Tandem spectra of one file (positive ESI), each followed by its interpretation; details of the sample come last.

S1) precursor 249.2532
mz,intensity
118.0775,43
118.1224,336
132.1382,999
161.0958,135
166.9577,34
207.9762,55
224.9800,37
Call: Small ions: 132.1382 C7H18NO+, 118.1224 C6H16NO+. RT 4785 s.

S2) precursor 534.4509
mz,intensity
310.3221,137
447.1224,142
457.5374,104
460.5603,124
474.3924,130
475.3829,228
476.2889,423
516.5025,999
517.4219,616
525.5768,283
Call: Ion formula probably C33H60NO4+. Much of the strong signal is not assigned to this ion. RT 4836 s.

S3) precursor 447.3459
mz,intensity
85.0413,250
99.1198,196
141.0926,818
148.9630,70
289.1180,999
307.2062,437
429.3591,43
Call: Ion formula probably C28H47O4+. Much of the strong signal is not assigned to this ion. RT 4842 s.

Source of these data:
Source: Papio anubis
Acquired on: LTQ Orbitrap Velos (Thermo Scientific)
Study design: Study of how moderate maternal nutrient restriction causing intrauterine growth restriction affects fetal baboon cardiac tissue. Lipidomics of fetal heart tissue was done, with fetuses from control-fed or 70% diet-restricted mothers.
Material: fetal cardiac tissue
Study: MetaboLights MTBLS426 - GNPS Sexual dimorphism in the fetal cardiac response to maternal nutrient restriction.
Tags: Papio anubis
Repository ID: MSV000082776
